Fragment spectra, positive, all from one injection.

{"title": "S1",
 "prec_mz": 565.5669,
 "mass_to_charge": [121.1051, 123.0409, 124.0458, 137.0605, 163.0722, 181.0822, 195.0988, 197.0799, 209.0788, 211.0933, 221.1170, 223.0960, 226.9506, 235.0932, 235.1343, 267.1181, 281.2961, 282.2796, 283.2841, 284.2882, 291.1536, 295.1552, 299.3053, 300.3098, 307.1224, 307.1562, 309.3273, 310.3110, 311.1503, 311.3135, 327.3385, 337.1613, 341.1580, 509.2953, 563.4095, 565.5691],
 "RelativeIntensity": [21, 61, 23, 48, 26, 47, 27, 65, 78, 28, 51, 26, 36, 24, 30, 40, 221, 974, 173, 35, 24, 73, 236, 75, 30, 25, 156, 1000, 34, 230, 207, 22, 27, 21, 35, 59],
 "assignment": ["", "", "", "", "", "", "", "", "", "", "", "", "", "", "", "", "C18H37N2+", "C18H36NO+", "", "", "", "", "C18H39N2O+", "", "", "", "C20H41N2+", "C20H40NO+", "", "", "C20H43N2O+", "", "", "", "", "C36H73N2O2+ (precursor)"]}
Interpretation: [M+H]+ of C36H72N2O2; probably N-[2-(hexadecanoylamino)ethyl]octadecanamide, CCCCCCCCCCCCCCCCCC(=O)NCCNC(=O)CCCCCCCCCCCCCCC or a near isomer. Likely class: Fatty Acyls. Confidence 0.75. tR 9.2 min.
Candidates for C36H72N2O2 [M+H]+, with the chance of each: N-[2-(hexadecanoylamino)ethyl]octadecanamide, CCCCCCCCCCCCCCCCCC(=O)NCCNC(=O)CCCCCCCCCCCCCCC 75% | other 25%

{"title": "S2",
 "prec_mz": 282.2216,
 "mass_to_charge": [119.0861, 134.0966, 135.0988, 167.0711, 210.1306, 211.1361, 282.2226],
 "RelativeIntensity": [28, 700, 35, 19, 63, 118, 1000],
 "assignment": ["C9H11+", "C9H12N+", "", "", "", "C15H17N+•", "C20H28N+ (precursor)"]}
Interpretation: Tentatively N-phenyl-4-(2,4,4-trimethylpentan-2-yl)aniline, CC(C)(C)CC(C)(C)c1ccc(Nc2ccccc2)cc1 (C20H27N, [M+H]+). Likely class: Benzene and substituted derivatives. Confidence 0.58. tR 8.2 min.
Candidates for C20H27N [M+H]+, with the chance of each: N-phenyl-4-(2,4,4-trimethylpentan-2-yl)aniline, CC(C)(C)CC(C)(C)c1ccc(Nc2ccccc2)cc1 58% | DBDPA, CC(C)(C)c1ccc(Nc2ccc(C(C)(C)C)cc2)cc1 10% | 4-(2-methylheptan-2-yl)-N-phenylaniline, CCCCCC(C)(C)c1ccc(Nc2ccccc2)cc1 6% | other 26%

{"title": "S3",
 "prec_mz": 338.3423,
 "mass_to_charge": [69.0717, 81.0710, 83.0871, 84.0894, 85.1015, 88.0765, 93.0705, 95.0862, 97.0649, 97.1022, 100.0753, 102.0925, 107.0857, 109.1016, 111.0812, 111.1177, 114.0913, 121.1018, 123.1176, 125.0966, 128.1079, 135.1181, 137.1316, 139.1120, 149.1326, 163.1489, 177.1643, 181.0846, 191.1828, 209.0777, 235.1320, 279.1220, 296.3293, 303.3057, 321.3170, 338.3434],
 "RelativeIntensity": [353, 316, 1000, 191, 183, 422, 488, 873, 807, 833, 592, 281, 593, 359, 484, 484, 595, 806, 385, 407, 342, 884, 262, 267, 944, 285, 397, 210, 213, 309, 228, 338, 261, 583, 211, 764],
 "assignment": ["", "C6H9+", "", "", "C6H13+", "C4H10NO+", "C7H9+", "C7H11+", "C6H9O+", "C7H13+", "C5H10NO+", "C5H12NO+", "C8H11+", "C8H13+", "C7H11O+", "C8H15+", "C6H12NO+", "C9H13+", "C9H15+", "C8H13O+", "C7H14NO+", "C10H15+", "", "C9H15O+", "C11H17+", "C12H19+", "C13H21+", "", "", "", "", "", "", "C22H39+", "C22H41O+", "C22H44NO+ (precursor)"]}
Interpretation: Ion formula C22H44NO+; adduct and structure open. Likely class: Fatty Acyls. Confidence 1.00. tR 9.7 min.

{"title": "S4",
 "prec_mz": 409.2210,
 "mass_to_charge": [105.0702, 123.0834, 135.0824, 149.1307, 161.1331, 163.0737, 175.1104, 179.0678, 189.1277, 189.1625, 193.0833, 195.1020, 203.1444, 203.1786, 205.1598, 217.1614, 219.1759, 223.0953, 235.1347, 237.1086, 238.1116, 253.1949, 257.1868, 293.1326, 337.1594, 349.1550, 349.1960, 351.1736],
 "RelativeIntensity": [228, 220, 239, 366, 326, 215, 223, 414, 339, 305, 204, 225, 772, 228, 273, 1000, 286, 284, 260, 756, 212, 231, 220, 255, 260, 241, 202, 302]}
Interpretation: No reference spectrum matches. No confident formula. Small ions: 161.1331 C12H17+, 105.0702 C8H9+. tR 7.6 min.

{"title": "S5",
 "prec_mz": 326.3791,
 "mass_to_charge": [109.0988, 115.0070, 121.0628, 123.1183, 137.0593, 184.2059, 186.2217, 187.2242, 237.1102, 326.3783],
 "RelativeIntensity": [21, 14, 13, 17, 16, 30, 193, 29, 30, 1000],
 "assignment": ["", "", "", "", "", "C12H26N+", "C12H28N+", "", "", "C22H48N+ (precursor)"]}
Interpretation: [M]+ of C22H48N; a weak lead is Didecyl-dimethylammonium, CCCCCCCCCC[N+](C)(C)CCCCCCCCCC or something close to it. Likely class: Organonitrogen compounds. A better scan would help confirm this. Confidence 0.58. tR 7.4 min.
Candidates for C22H48N [M]+, with the chance of each: Didecyl-dimethylammonium, CCCCCCCCCC[N+](C)(C)CCCCCCCCCC 58% | other 42%

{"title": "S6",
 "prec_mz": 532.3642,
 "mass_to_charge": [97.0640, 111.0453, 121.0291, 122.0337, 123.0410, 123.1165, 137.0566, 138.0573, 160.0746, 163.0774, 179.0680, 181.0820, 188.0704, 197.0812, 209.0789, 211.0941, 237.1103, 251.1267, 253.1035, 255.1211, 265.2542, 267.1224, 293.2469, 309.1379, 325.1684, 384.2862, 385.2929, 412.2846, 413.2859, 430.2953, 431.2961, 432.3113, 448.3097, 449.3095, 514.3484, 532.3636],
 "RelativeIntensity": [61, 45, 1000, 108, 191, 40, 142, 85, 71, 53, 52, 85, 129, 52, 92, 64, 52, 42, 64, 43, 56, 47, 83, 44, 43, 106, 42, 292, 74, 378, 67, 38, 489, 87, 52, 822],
 "assignment": ["C6H9O+", "C6H7O2+", "C7H5O2+", "", "", "", "", "", "", "", "", "", "C11H10NO2+", "C10H13O4+", "", "", "", "", "C20H13+", "", "C18H33O+", "C14H19O5+", "C19H33O2+", "", "", "", "C29H37+", "C26H38NO3+", "", "C26H40NO4+", "", "", "C26H42NO5+", "C30H41O3+", "", "C31H50NO6+ (precursor)"]}
Interpretation: Tentative composition C31H50NO6+. Confidence 0.82. tR 8.5 min.

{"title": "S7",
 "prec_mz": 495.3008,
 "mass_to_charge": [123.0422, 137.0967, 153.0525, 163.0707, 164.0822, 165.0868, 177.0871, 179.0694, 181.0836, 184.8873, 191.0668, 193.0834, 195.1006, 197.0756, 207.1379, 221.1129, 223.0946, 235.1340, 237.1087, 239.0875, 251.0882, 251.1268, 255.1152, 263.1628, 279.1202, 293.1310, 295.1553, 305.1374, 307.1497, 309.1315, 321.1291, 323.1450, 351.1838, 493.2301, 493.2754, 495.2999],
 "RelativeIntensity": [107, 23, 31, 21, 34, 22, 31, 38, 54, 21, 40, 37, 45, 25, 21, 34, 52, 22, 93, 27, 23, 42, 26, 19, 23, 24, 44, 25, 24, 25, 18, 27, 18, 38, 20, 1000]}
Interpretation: Ion formula C29H45NaO3P+; adduct and structure open. This ion alone may not settle the call. tR 9.1 min.

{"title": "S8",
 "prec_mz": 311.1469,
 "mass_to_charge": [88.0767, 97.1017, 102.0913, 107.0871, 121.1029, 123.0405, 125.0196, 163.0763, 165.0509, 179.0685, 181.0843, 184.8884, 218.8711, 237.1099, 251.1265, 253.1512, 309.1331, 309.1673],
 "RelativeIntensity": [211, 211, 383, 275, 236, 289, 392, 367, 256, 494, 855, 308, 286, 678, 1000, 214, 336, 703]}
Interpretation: Tentative composition C14H24NaO6+. tR 9.0 min.

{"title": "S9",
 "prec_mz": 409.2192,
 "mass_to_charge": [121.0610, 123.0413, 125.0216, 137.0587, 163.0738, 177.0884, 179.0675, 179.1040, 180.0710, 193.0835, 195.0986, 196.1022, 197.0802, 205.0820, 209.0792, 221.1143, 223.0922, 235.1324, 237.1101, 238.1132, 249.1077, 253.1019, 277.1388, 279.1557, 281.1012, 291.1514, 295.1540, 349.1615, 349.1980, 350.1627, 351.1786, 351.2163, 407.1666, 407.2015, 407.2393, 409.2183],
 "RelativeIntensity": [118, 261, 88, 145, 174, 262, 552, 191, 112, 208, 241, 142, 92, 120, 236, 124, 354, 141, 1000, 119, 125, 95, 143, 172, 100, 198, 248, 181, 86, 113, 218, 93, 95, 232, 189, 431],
 "assignment": ["", "", "C4H6NaO3+", "", "C8H12NaO2+", "C9H14NaO2+", "C8H12NaO3+", "C9H16NaO2+", "", "C9H14NaO3+", "C9H16NaO3+", "", "", "", "C9H14NaO4+", "C11H18NaO3+", "", "", "", "", "", "", "", "", "C12H18NaO6+", "", "", "C17H26NaO6+", "C18H30NaO5+", "", "C17H28NaO6+", "", "", "", "", "C20H34NaO7+ (precursor)"]}
Interpretation: Tentative composition C20H34NaO7+. A better scan would help confirm this. Confidence 0.75. tR 9.8 min.

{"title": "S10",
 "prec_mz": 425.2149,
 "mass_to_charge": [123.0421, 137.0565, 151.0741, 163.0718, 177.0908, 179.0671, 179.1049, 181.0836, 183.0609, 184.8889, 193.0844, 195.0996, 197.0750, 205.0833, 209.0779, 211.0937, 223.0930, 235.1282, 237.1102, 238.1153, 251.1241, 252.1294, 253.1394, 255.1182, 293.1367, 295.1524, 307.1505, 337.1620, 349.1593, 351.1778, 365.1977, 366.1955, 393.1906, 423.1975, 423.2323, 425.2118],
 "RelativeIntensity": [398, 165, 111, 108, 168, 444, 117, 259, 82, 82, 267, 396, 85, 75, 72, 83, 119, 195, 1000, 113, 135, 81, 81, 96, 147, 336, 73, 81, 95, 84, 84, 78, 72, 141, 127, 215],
 "assignment": ["", "", "C7H12NaO2+", "", "C11H13O2+", "", "C9H16NaO2+", "C8H14NaO3+", "", "", "C9H14NaO3+", "C9H16NaO3+", "", "C10H14NaO3+", "C9H14NaO4+", "C9H16NaO4+", "", "", "", "", "", "", "", "", "C14H22NaO5+", "C14H24NaO5+", "", "C16H26NaO6+", "", "C17H28NaO6+", "C20H29O6+", "", "C19H30NaO7+", "", "", "C20H34NaO8+ (precursor)"]}
Interpretation: Likely formula C20H34O8 ([M+Na]+, ion C20H34NaO8+). Confidence 0.89. tR 9.7 min.

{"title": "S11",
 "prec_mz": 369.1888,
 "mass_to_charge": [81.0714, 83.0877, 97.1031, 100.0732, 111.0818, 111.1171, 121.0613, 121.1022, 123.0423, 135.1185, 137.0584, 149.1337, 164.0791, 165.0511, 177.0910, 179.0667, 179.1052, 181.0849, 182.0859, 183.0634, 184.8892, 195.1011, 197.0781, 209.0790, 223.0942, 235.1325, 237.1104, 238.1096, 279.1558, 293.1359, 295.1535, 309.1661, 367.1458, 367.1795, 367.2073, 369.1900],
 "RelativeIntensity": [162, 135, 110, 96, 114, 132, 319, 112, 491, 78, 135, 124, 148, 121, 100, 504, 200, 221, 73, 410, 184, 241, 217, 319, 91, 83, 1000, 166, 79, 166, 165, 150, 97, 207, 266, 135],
 "assignment": ["", "", "", "", "C7H11O+", "C8H15+", "", "C9H13+", "", "", "", "C11H17+", "", "", "C11H13O2+", "", "C9H16NaO2+", "C8H14NaO3+", "", "C7H12NaO4+", "", "", "C8H14NaO4+", "C9H14NaO4+", "C10H16NaO4+", "", "", "", "C14H24NaO4+", "C14H22NaO5+", "", "", "", "", "", "C17H30NaO7+ (precursor)"]}
Interpretation: Tentative composition C17H30NaO7+. This ion alone may not settle the call. Confidence 0.72. tR 9.7 min.

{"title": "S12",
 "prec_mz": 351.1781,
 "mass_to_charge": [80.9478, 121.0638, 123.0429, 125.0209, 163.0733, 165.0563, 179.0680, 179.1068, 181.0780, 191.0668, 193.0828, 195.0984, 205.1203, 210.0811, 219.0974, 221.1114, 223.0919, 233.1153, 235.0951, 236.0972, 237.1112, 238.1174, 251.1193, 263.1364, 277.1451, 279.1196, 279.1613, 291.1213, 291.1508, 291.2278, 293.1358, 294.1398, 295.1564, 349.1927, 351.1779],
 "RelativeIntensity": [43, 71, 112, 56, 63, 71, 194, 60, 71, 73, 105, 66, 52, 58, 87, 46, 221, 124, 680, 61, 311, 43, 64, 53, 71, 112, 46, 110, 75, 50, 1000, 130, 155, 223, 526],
 "assignment": ["", "C6H10NaO+", "", "C4H6NaO3+", "C8H12NaO2+", "C9H9O3+", "C8H12NaO3+", "C11H15O2+", "", "", "", "", "C11H18NaO2+", "", "", "", "", "C12H18NaO3+", "C11H16NaO4+", "", "", "", "", "", "C16H21O4+", "C13H20NaO5+", "C16H23O4+", "C14H20NaO5+", "", "", "C14H22NaO5+", "", "C16H23O5+", "", "C17H28NaO6+ (precursor)"]}
Interpretation: Likely formula C17H28O6 ([M+Na]+, ion C17H28NaO6+). Confidence 0.82. tR 9.6 min.

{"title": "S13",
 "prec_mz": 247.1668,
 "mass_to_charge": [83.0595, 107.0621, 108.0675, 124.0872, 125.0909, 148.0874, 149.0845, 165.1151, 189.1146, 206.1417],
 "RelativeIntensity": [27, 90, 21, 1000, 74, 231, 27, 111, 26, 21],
 "assignment": ["", "", "", "C6H10N3+", "", "C8H10N3+", "", "C8H13N4+", "", ""]}
Interpretation: Tentative composition C12H19N6+. Confidence 0.74. tR 9.4 min.

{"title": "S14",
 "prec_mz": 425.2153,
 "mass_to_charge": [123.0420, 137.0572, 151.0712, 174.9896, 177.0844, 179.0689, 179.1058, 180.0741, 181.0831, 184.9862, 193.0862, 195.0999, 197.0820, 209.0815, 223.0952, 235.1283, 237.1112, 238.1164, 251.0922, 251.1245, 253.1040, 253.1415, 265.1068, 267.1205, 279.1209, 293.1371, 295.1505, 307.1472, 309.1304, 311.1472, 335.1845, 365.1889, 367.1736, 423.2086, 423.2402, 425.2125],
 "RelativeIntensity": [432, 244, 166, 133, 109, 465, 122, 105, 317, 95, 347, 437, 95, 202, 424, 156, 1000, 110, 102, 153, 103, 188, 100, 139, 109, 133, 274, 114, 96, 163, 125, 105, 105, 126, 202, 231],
 "assignment": ["", "", "", "", "", "C8H12NaO3+", "C9H16NaO2+", "", "C8H14NaO3+", "", "C11H13O3+", "C9H16NaO3+", "C10H13O4+", "C11H13O4+", "C10H16NaO4+", "", "", "", "", "", "C11H18NaO5+", "C12H22NaO4+", "C12H18NaO5+", "C12H20NaO5+", "C13H20NaO5+", "C14H22NaO5+", "", "", "C14H22NaO6+", "C14H24NaO6+", "", "", "C17H28NaO7+", "", "", ""]}
Interpretation: Likely formula C20H34O8 ([M+Na]+, ion C20H34NaO8+). Confidence 0.89. tR 8.9 min.

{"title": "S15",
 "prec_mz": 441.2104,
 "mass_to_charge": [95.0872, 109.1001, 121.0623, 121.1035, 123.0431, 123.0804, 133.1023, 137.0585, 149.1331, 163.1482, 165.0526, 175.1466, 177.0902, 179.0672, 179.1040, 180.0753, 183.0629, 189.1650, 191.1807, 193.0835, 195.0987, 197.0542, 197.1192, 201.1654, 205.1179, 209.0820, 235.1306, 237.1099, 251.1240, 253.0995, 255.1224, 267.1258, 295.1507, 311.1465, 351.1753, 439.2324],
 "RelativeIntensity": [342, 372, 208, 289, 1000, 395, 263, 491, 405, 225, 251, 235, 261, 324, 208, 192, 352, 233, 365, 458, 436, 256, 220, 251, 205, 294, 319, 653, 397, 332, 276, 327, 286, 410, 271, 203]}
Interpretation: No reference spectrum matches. No confident formula. Small ions: 163.1482 C12H19+, 149.1331 C11H17+, 133.1023 C10H13+. tR 7.6 min.

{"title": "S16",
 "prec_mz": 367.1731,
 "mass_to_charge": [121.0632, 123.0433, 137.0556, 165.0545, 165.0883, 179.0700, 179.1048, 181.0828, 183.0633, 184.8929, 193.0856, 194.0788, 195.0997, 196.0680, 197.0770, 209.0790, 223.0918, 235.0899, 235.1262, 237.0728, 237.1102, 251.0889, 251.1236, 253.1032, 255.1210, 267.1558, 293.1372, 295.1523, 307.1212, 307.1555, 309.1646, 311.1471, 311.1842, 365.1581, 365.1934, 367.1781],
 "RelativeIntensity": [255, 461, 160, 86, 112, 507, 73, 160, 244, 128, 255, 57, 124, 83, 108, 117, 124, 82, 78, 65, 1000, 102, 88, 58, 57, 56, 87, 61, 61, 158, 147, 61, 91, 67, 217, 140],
 "assignment": ["C6H10NaO+", "", "", "C9H9O3+", "C8H14NaO2+", "C10H11O3+", "C9H16NaO2+", "", "C7H12NaO4+", "", "C11H13O3+", "", "C9H16NaO3+", "", "", "C9H14NaO4+", "", "", "", "C10H14NaO5+", "", "C11H16NaO5+", "", "", "C11H20NaO5+", "C13H24NaO4+", "C14H22NaO5+", "C14H24NaO5+", "", "C17H23O5+", "", "C14H24NaO6+", "C15H28NaO5+", "", "", "C17H28NaO7+ (precursor)"]}
Interpretation: Likely formula C17H28O7 ([M+Na]+, ion C17H28NaO7+). A better scan would help confirm this. Confidence 0.76. tR 9.4 min.

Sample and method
Sample origin: Rhinoceros unicornis
Acquired on: maXis
Study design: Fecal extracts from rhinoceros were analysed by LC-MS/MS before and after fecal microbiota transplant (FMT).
Method: maXis C18 UHPLC positive
Material: feces
Extract: methanol
Data set: SD Zoo - Rhino FMT - Maxis
Tags: Rhino, fecal
Repository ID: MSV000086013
